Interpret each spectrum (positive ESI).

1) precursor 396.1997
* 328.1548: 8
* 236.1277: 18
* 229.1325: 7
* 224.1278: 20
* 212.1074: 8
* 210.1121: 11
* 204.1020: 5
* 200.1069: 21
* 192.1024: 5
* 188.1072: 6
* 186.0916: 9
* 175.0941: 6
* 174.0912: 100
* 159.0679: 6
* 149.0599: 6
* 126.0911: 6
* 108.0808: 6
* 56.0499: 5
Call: Likely formula C23H26N2O4 ([M+H]+, ion C23H27N2O4+). The selected precursor is its M+1 isotope peak. (p = 0.76). Elutes at 20.2 min.

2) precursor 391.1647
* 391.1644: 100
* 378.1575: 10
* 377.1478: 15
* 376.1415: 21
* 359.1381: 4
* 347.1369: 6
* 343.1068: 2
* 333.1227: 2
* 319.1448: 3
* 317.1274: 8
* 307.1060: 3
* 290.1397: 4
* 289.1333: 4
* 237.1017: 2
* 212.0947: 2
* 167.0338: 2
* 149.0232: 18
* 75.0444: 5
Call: Ion formula probably C23H23N2O4+. (p = 0.56). Elutes at 20.3 min.
Assigned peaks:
  75.0444: C3H7O2+
  149.0232: C8H5O3+
  167.0338: C8H7O4+
  212.0947: C13H12N2O+•
  237.1017: C15H13N2O+
  289.1333: C19H17N2O+
  317.1274: C20H17N2O2+ (loss of C3H6O2)
  319.1448: C20H19N2O2+ (loss of C3H4O2)
  333.1227: C20H17N2O3+ (loss of C3H6O)
  343.1068: C21H15N2O3+ (loss of C2H8O)
  359.1381: C22H19N2O3+ (loss of CH4O)
  376.1415: C22H20N2O4+•
  377.1478: C22H21N2O4+ (loss of CH2)
  378.1575: C22H22N2O4+•
  391.1644: C23H23N2O4+ precursor

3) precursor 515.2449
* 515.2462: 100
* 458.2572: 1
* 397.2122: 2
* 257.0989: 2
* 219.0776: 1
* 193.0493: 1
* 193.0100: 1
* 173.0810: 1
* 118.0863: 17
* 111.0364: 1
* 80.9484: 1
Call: The ion is C23H40NaO11+. This ion alone may not settle the call. Elutes at 20.3 min.

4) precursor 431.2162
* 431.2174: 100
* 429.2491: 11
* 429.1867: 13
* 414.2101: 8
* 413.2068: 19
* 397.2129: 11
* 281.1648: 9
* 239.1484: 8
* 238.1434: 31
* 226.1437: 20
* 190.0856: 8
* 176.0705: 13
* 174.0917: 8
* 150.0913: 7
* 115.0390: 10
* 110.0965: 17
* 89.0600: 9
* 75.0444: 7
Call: [M+H]+ of C23H30N2O6; a weak lead is CCC1CN2CCC3(OO)C(=Nc4cccc(OC)c43)C2CC1C(=COC)C(=O)OC or something close to it. (p = 0.51). Elutes at 20.3 min.
Assigned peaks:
  75.0444: C3H7O2+
  110.0965: C7H12N+
  115.0390: C5H7O3+
  150.0913: C9H12NO+
  174.0917: C11H12NO+
  176.0705: C10H10NO2+
  190.0856: C11H12NO2+
  226.1437: C12H20NO3+
  238.1434: C13H20NO3+
  281.1648: C18H21N2O+
  413.2068: C23H29N2O5+ (loss of H2O)
  431.2174: C23H31N2O6+ precursor

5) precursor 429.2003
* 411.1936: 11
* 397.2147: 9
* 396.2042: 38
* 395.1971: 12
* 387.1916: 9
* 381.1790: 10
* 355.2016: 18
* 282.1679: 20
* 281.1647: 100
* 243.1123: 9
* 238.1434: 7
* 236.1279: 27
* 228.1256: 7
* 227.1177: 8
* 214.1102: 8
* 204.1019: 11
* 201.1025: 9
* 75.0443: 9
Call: Likely formula C23H28N2O6 ([M+H]+, ion C23H29N2O6+). (p = 0.70). Elutes at 20.2 min.
Assigned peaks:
  75.0443: C3H7O2+
  201.1025: C12H13N2O+
  204.1019: C12H14NO2+
  227.1177: C14H15N2O+
  236.1279: C13H18NO3+
  238.1434: C13H20NO3+
  243.1123: C14H15N2O2+
  281.1647: C18H21N2O+
  355.2016: C21H27N2O3+ (loss of C2H2O3)
  381.1790: C22H25N2O4+ (loss of CH4O2)
  387.1916: C21H27N2O5+ (loss of C2H2O)
  411.1936: C23H27N2O5+ (loss of H2O)

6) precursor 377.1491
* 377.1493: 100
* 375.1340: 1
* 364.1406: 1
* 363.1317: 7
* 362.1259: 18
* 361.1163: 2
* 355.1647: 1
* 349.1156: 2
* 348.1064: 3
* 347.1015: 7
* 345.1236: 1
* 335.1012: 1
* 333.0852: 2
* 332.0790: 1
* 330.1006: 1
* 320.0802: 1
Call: Tentative formulas, best first: C13H31O8P2+, score 0.12. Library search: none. Elutes at 20.2 min.

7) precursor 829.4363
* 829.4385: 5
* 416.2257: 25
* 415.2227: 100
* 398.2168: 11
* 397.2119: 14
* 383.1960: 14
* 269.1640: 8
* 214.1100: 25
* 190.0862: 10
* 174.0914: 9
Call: [2M+H]+ of C23H30N2O5; a weak lead is 7-Hydroxymitragynine, CCC1CN2CCC3(O)C(=Nc4cccc(OC)c43)C2CC1C(=COC)C(=O)OC or something close to it. This ion alone may not settle the call. (p = 0.58). Elutes at 20.3 min.
Assigned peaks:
  174.0914: C11H12NO+
  190.0862: C11H12NO2+
  214.1100: C13H14N2O+•
  269.1640: C17H21N2O+
  383.1960: C22H27N2O4+
  397.2119: C23H29N2O4+
  398.2168: C20H32NO7+
  415.2227: C23H31N2O5+
  829.4385: C46H61N4O10+ precursor

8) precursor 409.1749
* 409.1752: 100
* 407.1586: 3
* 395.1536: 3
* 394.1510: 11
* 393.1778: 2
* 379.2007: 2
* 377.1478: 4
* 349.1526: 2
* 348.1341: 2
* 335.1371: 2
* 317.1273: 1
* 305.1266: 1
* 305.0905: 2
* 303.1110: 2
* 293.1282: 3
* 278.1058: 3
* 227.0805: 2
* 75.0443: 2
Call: Ion formula probably C23H25N2O5+. (p = 0.52). Elutes at 20.3 min.
Structure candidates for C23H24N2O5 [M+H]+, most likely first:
  Bleekerine, COC(=O)C1=COC(C)C2C[n+]3ccc4c([n-]c5cc(OC)c(OC)cc54)c3CC12 (29%)
  other (71%)
Assigned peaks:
  75.0443: C3H7O2+
  227.0805: C13H11N2O2+
  278.1058: C17H14N2O2+•
  293.1282: C18H17N2O2+
  303.1110: C16H17NO5+•
  305.0905: C18H13N2O3+
  305.1266: C16H19NO5+•
  317.1273: C20H17N2O2+ (loss of C3H8O3)
  348.1341: C22H20O4+•
  377.1478: C22H21N2O4+ (loss of CH4O)
  394.1510: C22H22N2O5+•
  409.1752: C23H25N2O5+ precursor

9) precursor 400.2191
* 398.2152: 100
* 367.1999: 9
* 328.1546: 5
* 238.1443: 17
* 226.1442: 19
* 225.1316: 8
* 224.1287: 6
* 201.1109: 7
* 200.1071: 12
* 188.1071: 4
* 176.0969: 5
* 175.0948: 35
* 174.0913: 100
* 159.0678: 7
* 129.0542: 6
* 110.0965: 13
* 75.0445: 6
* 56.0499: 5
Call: By mass alone: 110.0965 C7H12N+, 75.0445 C3H7O2+, 56.0499 C3H6N+. Formula: undetermined. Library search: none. Elutes at 20.2 min.

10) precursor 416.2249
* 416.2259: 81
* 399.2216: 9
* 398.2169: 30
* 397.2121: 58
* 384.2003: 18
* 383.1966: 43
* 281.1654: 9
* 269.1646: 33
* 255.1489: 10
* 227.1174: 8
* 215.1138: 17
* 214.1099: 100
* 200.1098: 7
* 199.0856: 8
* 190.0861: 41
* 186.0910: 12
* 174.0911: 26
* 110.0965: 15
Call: [M+H]+ of C23H30N2O5; a weak lead is 7-Hydroxymitragynine, CCC1CN2CCC3(O)C(=Nc4cccc(OC)c43)C2CC1C(=COC)C(=O)OC or something close to it. The selected precursor is its M+1 isotope peak. (p = 0.56). Elutes at 20.2 min.

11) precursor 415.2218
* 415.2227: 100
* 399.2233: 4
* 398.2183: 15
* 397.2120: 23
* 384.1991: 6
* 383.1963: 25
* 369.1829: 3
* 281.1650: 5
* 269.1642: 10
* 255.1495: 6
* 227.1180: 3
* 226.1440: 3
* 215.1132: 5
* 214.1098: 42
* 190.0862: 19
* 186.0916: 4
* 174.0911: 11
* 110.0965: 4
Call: [M+H]+ of C23H30N2O5; probably 7-Hydroxymitragynine, CCC1CN2CCC3(O)C(=Nc4cccc(OC)c43)C2CC1C(=COC)C(=O)OC or a near isomer. Likely class: Corynanthean-type alkaloids. (p = 0.72). Elutes at 20.3 min.
Assigned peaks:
  110.0965: C7H12N+
  174.0911: C11H12NO+
  186.0916: C12H12NO+
  190.0862: C11H12NO2+
  214.1098: C13H14N2O+•
  226.1440: C12H20NO3+
  227.1180: C14H15N2O+
  255.1495: C16H19N2O+
  269.1642: C17H21N2O+
  281.1650: C18H21N2O+
  369.1829: C21H25N2O4+ (loss of C2H6O)
  383.1963: C22H27N2O4+ (loss of CH4O)
  397.2120: C23H29N2O4+ (loss of H2O)
  398.2183: C23H30N2O4+•
  415.2227: C23H31N2O5+ precursor

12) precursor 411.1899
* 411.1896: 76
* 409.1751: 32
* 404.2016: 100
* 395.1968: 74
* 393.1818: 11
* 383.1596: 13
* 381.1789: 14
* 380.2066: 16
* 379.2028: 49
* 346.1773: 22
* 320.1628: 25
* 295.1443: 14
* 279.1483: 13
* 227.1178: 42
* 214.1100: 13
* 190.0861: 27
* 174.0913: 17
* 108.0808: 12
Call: Ion formula probably C23H27N2O5+. Elutes at 20.2 min.

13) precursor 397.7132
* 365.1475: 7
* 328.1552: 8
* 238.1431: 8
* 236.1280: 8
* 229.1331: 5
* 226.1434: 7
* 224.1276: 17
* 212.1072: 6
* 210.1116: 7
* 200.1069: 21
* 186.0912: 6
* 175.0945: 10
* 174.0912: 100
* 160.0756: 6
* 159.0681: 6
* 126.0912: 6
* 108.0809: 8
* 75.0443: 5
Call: By mass alone: 108.0809 C7H10N+, 75.0443 C3H7O2+. Formula: undetermined. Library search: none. Elutes at 20.2 min.

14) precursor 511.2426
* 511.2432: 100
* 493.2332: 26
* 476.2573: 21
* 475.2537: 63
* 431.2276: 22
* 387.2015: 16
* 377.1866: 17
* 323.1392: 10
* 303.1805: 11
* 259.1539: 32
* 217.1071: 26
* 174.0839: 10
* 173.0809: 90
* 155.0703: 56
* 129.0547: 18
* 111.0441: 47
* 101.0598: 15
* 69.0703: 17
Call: Neutral losses: H2O to 493.2332. By mass alone: 69.0703 C5H9+. Formula: undetermined. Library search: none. Elutes at 20.2 min.

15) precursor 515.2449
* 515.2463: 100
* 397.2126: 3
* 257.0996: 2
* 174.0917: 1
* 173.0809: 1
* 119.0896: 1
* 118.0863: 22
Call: The ion is C23H40NaO11+. This ion alone may not settle the call. Elutes at 20.2 min.

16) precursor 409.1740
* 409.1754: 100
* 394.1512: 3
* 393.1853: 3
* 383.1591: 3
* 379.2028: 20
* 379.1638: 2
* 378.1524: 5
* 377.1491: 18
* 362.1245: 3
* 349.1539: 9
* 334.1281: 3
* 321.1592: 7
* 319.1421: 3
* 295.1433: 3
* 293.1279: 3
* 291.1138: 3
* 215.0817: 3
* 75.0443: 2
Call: Neutral losses: CH2O to 379.1638, CH4O to 377.1491, C2H4O2 to 349.1539. By mass alone: 75.0443 C3H7O2+. Formula: undetermined. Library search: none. Elutes at 20.2 min.

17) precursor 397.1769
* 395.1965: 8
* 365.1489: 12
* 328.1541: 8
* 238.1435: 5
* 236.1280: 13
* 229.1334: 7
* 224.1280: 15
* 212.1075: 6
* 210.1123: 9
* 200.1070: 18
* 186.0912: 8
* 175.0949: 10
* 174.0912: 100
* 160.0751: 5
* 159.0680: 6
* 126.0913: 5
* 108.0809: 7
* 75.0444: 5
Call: Ion formula probably C22H25N2O5+. (p = 0.56). Elutes at 20.2 min.
Assigned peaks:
  75.0444: C3H7O2+
  108.0809: C7H10N+
  126.0913: C7H12NO+
  160.0751: C10H10NO+
  174.0912: C11H12NO+
  186.0912: C12H12NO+
  200.1070: C13H14NO+
  210.1123: C11H16NO3+
  212.1075: C14H14NO+
  224.1280: C12H18NO3+
  229.1334: C14H17N2O+
  236.1280: C13H18NO3+
  238.1435: C13H20NO3+
  328.1541: C19H22NO4+ (loss of C3H3NO)
  365.1489: C21H21N2O4+ (loss of CH4O)

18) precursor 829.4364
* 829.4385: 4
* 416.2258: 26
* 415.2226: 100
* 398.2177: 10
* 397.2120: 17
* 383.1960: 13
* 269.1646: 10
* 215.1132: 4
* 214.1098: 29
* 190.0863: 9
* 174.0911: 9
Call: [2M+H]+ of C23H30N2O5; a weak lead is 7-Hydroxymitragynine, CCC1CN2CCC3(O)C(=Nc4cccc(OC)c43)C2CC1C(=COC)C(=O)OC or something close to it. This ion alone may not settle the call. (p = 0.59). Elutes at 20.2 min.
Assigned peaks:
  174.0911: C11H12NO+
  190.0863: C11H12NO2+
  214.1098: C13H14N2O+•
  269.1646: C17H21N2O+
  383.1960: C22H27N2O4+
  397.2120: C23H29N2O4+
  398.2177: C20H32NO7+
  415.2226: C23H31N2O5+
  829.4385: C46H61N4O10+ precursor

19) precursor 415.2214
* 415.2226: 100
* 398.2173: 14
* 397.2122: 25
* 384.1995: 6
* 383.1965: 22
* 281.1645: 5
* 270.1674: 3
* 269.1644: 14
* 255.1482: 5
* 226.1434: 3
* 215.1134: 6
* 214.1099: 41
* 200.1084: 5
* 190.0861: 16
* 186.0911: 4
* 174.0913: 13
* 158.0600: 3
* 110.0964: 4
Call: [M+H]+ of C23H30N2O5; probably 7-Hydroxymitragynine, CCC1CN2CCC3(O)C(=Nc4cccc(OC)c43)C2CC1C(=COC)C(=O)OC or a near isomer. Likely class: Corynanthean-type alkaloids. (p = 0.72). Elutes at 20.2 min.
Assigned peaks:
  110.0964: C7H12N+
  158.0600: C10H8NO+
  174.0913: C11H12NO+
  186.0911: C12H12NO+
  190.0861: C11H12NO2+
  214.1099: C13H14N2O+•
  226.1434: C12H20NO3+
  255.1482: C16H19N2O+
  269.1644: C17H21N2O+
  281.1645: C18H21N2O+
  383.1965: C22H27N2O4+ (loss of CH4O)
  397.2122: C23H29N2O4+ (loss of H2O)
  415.2226: C23H31N2O5+ precursor

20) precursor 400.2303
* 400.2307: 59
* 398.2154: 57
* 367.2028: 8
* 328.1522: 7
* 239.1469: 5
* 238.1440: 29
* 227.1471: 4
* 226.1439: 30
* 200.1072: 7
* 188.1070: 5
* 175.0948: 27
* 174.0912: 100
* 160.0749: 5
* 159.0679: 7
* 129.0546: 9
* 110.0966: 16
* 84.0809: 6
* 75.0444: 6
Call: Likely Mitragynine, CCC1CN2CCc3c([nH]c4cccc(OC)c34)C2CC1C(=COC)C(=O)OC (C23H30N2O4, [M+H]+). The selected precursor is its M+1 isotope peak. (p = 0.82). Elutes at 20.2 min.

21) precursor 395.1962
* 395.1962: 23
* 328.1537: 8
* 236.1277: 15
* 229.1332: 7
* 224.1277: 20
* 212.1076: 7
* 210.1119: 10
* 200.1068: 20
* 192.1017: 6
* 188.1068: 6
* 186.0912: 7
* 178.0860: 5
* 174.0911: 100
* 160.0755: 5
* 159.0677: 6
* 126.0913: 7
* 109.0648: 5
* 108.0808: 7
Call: Likely formula C23H26N2O4 ([M+H]+, ion C23H27N2O4+). (p = 0.82). Elutes at 20.2 min.
Assigned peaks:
  108.0808: C7H10N+
  109.0648: C7H9O+
  126.0913: C7H12NO+
  160.0755: C10H10NO+
  174.0911: C11H12NO+
  178.0860: C10H12NO2+
  186.0912: C12H12NO+
  188.1068: C12H14NO+
  192.1017: C11H14NO2+
  200.1068: C13H14NO+
  210.1119: C11H16NO3+
  212.1076: C14H14NO+
  224.1277: C12H18NO3+
  229.1332: C14H17N2O+
  236.1277: C13H18NO3+
  328.1537: C19H22NO4+ (loss of C4H5N)
  395.1962: C23H27N2O4+ precursor

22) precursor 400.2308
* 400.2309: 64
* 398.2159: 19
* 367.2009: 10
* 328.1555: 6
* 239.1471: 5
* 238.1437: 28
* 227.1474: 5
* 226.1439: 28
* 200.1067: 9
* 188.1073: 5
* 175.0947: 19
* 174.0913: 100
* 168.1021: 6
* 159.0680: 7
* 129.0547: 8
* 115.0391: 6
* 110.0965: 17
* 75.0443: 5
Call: Likely Mitragynine, CCC1CN2CCc3c([nH]c4cccc(OC)c34)C2CC1C(=COC)C(=O)OC (C23H30N2O4, [M+H]+). The selected precursor is its M+1 isotope peak. (p = 0.82). Elutes at 20.3 min.

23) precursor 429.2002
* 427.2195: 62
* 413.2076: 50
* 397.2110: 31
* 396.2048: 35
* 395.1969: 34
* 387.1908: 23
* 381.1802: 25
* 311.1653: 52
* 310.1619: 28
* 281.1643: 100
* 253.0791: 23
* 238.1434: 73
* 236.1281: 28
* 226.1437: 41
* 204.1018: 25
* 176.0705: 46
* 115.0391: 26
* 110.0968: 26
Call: Neutral losses: C2H2O to 387.1908. By mass alone: 115.0391 C5H7O3+, 110.0968 C7H12N+. Formula: undetermined. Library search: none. Elutes at 20.3 min.

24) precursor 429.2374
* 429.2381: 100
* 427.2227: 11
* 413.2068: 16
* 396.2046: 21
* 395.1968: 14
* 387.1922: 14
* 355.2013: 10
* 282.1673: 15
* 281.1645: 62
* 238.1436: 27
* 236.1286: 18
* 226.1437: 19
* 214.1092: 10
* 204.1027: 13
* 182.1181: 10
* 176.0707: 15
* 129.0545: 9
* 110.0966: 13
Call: Neutral losses: C3H6 to 387.1922. By mass alone: 110.0966 C7H12N+. Tentative formulas, best first: C24H33N2O5+, score 0.21. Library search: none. Elutes at 20.2 min.

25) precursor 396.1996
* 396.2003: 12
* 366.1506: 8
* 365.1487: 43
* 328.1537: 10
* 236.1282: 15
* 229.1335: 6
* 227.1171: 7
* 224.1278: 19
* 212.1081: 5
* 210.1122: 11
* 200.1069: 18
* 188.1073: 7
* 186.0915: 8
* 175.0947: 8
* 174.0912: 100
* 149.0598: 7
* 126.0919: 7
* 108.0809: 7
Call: Likely formula C23H26N2O4 ([M+H]+, ion C23H27N2O4+). The selected precursor is its M+1 isotope peak. (p = 0.76). Elutes at 20.3 min.

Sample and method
Organism: Mitragyna speciosa
Instrument: Q Exactive Plus
Material: leaf
Strain: red vein
Method: positive mode, Q Exactive Plus
Title: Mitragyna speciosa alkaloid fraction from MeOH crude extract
